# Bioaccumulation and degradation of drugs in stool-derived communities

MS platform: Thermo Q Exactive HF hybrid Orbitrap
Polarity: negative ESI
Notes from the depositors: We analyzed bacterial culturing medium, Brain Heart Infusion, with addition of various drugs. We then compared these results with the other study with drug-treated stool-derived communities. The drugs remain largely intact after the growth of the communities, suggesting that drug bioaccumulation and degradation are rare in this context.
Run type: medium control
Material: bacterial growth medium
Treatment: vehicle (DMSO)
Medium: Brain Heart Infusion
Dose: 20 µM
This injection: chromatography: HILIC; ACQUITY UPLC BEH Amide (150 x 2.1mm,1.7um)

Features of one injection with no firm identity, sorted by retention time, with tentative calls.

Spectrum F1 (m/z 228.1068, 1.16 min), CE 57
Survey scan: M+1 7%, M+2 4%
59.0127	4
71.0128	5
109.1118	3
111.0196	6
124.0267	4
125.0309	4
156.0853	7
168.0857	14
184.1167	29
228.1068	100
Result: The ion is C10H15N2O4-. The selected precursor is its M+1 isotope peak.

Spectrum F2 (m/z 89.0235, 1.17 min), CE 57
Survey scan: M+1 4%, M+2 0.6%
60.9929	3	CHO3- (loss of C2H4)
71.0126	4	C3H3O2- (loss of H2O)
89.0236	100	C3H5O3- precursor
Result: Ion C3H5O3-, likely [M-H]- of C3H6O3; structure open. A better scan would help confirm this.
Possible structures for C3H6O3 [M-H]- (probability): 0.14 Glyceraldehyde, O=CC(O)CO; 0.14 Lactic acid, CC(O)C(=O)O; 0.03 3,3-dihydroxypropanal, O=CCC(O)O; 0.69 not listed

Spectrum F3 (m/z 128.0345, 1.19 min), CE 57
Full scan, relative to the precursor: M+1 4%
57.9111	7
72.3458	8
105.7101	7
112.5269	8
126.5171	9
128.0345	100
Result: Tentative composition C5H6NO3-. A better scan would help confirm this.

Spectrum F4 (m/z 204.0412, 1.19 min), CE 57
55.0179	6	C3H3O- (loss of C6H3N3O2)
72.0082	54	C2H2NO2- (loss of C7H4N2O)
79.9563	9
112.0392	4
118.0402	69	C6H4N3- (loss of C3H2O3)
128.0341	12
140.0341	10
160.0509	100	C8H6N3O- (loss of CO2)
204.0416	7	C9H6N3O3- precursor
Result: Ion C9H6N3O3-, likely [M-H]- of C9H7N3O3; structure open. The spectrum may be mixed.

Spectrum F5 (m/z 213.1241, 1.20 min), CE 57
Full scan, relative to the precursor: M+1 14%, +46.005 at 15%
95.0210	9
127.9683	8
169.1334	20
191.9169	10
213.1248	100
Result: Ion C10H17N2O3-, likely [M-H]- of C10H18N2O3; structure open.

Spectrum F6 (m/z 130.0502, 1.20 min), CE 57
50.9620	9
55.3267	9
77.7045	9
88.0395	100	C3H6NO2- (loss of C2H2O)
110.3285	8
Result: The ion is C5H8NO3-. A better scan would help confirm this. The spectrum may be mixed.
Possible structures for C5H9NO3 [M-H]- (probability): 0.20 N-acetylalanine, CC(=O)NC(C)C(=O)O; 0.07 N-Acetyl-beta-alanine, CC(=O)NCCC(=O)O; 0.73 not listed

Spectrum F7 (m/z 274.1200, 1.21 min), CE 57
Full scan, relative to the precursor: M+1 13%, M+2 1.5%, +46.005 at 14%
58.0287	3	C2H4NO-
71.0237	4	C2H3N2O-
111.0190	11	C4H3N2O2- (loss of C10H13NO)
124.0271	37
146.0604	5	C9H8NO- (loss of C5H8N2O2)
158.0596	5	C10H8NO- (loss of C4H8N2O2)
165.8748	3
188.1073	4	C12H14NO- (loss of C2H2N2O2)
190.0013	3
203.0821	41	C11H11N2O2- (loss of C3H5NO)
215.0824	22	C12H11N2O2- (loss of C2H5NO)
231.1122	7	C13H15N2O2- (loss of HNCO)
260.9831	3
274.1198	100	C14H16N3O3- precursor
Result: Likely Cyclo(S-Phe-S-Gln), NC(=O)CCC1NC(=O)C(Cc2ccccc2)NC1=O or a close isomer (C14H17N3O3, [M-H]-).
Possible structures for C14H17N3O3 [M-H]- (probability): 0.71 Cyclo(S-Phe-S-Gln), NC(=O)CCC1NC(=O)C(Cc2ccccc2)NC1=O; 0.29 not listed

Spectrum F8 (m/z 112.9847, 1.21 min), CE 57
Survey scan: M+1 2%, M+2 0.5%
68.9948	100	CF3- (loss of CO2)
112.9848	4	C2F3O2- precursor
Result: [M-H]- of C2HF3O2, probably Trifluoroacetic acid, O=C(O)C(F)(F)F. Class: Carboxylic acids and derivatives. A better scan would help confirm this.
Possible structures for C2HF3O2 [M-H]- (probability): 0.78 Trifluoroacetic acid, O=C(O)C(F)(F)F; 0.22 not listed

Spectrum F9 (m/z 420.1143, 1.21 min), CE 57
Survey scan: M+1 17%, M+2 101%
78.9179	100	Br-
191.8714	9
208.9749	9
255.9504	10
340.1880	31	C17H22N7O- (loss of HBr)
Result: Tentative composition C17H23BrN7O-. A better scan would help confirm this.

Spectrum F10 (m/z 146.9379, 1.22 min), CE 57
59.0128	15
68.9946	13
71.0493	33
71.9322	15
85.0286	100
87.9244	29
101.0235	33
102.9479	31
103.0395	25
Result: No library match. No formula scored well. Neutral losses: CO2 to 102.9479. The spectrum may be mixed.

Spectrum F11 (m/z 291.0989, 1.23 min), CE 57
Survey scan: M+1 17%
78.9179	4
79.9564	4
88.0394	22	C3H6NO2-
102.0549	3	C4H8NO2- (loss of C10H7NO3)
114.0553	4	C5H8NO2- (loss of C9H7NO3)
116.0500	9	C8H6N- (loss of C6H9NO5)
116.9950	4	C2HN2O4- (loss of C12H14O)
130.0656	5	C9H8N- (loss of C5H7NO5)
131.0368	17
132.0443	4	C8H6NO- (loss of C6H9NO4)
132.0809	8	C9H10N- (loss of C5H5NO5)
146.0449	3	C5H8NO4- (loss of C9H7NO)
175.0863	3	C10H11N2O- (loss of C4H4O4)
185.1082	7	C12H13N2- (loss of C2H2O5)
203.1185	34	C12H15N2O- (loss of C2O4)
214.2027	3
247.1083	46	C13H15N2O3- (loss of CO2)
291.0987	100	C14H15N2O5- precursor
Result: Tentative composition C14H15N2O5-.

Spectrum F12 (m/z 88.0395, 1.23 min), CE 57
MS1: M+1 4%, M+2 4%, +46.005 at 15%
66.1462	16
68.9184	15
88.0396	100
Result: Tentative composition C3H6NO2-. May be an in-source fragment.

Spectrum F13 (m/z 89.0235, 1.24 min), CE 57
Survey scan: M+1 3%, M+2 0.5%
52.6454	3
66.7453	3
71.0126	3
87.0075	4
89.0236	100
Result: The ion is C3H5O3-. A better scan would help confirm this.

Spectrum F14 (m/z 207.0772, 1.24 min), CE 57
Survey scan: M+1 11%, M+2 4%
72.0082	10	C2H2NO2- (loss of C8H9NO)
78.9178	9
80.9160	16
80.9642	20
139.8648	2
147.0445	32	C9H7O2- from *C(Cc1ccccc1)C(=O)O
164.0302	2
164.0711	100	C9H10NO2- (loss of HNCO)
Result: [M-H]- of C10H12N2O3, probably N-carbamoylphenylalanine, NC(=O)NC(Cc1ccccc1)C(=O)O. Class: Carboxylic acids and derivatives.
Possible structures for C10H12N2O3 [M-H]- (probability): 0.77 N-carbamoylphenylalanine, NC(=O)NC(Cc1ccccc1)C(=O)O; 0.23 not listed

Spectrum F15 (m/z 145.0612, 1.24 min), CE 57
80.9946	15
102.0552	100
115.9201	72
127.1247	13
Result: The ion is C5H9N2O3-. A better scan would help confirm this. Some main peaks are unassigned, so the spectrum may be mixed. The spectrum may be mixed.

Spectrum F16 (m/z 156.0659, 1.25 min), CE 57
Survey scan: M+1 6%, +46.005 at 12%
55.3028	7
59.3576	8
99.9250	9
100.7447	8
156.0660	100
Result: Tentative composition C7H10NO3-. A better scan would help confirm this.

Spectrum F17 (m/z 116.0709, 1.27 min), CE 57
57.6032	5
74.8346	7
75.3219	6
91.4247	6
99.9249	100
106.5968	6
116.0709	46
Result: The ion is C5H10NO2-. A better scan would help confirm this. The spectrum may be mixed.

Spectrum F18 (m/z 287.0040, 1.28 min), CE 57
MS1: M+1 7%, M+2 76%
55.2374	6
66.6007	6
78.9180	100	Br-
155.1897	7
159.8168	7
206.7514	7
Result: [M-H]- of C10H13BrN2O3; best candidate, uncertain: Propallylonal, C=C(Br)CC1(C(C)C)C(=O)NC(=O)NC1=O. A better scan would help confirm this.
Possible structures for C10H13BrN2O3 [M-H]- (probability): 0.61 Propallylonal, C=C(Br)CC1(C(C)C)C(=O)NC(=O)NC1=O; 0.39 not listed

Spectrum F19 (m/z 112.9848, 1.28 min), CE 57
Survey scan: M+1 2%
68.9948	100	CF3- (loss of CO2)
112.9845	4	C2F3O2- precursor
Result: [M-H]- of C2HF3O2, probably Trifluoroacetic acid, O=C(O)C(F)(F)F. A better scan would help confirm this.
Possible structures for C2HF3O2 [M-H]- (probability): 0.77 Trifluoroacetic acid, O=C(O)C(F)(F)F; 0.23 not listed

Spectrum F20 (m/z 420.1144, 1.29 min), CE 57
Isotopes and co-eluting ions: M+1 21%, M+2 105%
78.9179	100	Br-
95.5353	10
179.4404	11
339.5397	11
340.1883	28	C17H22N7O- (loss of HBr)
363.0724	11
Result: Tentative composition C17H23BrN7O-. A better scan would help confirm this.

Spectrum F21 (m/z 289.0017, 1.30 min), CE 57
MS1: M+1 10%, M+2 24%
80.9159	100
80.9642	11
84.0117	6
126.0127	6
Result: Reads as inorganic or metal-containing ion.

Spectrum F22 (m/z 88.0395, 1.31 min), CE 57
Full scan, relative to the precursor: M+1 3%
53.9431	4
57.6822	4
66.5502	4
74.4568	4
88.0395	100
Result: The ion is C3H6NO2-. May be an in-source fragment.

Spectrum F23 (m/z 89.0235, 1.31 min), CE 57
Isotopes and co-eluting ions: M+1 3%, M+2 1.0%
71.0129	5	C3H3O2- (loss of H2O)
82.1833	4
89.0235	100	C3H5O3- precursor
Result: Ion C3H5O3-, likely [M-H]- of C3H6O3; structure open. A better scan would help confirm this.
Possible structures for C3H6O3 [M-H]- (probability): 0.30 Lactic acid, CC(O)C(=O)O; 0.21 Glyceraldehyde, O=CC(O)CO; 0.49 not listed

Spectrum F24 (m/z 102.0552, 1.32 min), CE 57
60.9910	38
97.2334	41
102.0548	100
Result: Tentative composition C4H8NO2-. May be an in-source fragment.

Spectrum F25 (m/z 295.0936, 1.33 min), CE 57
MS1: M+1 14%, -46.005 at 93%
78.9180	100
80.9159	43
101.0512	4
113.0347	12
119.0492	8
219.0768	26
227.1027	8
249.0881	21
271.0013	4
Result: Tentative composition C13H15N2O6-. Some main peaks are unassigned, so the spectrum may be mixed.
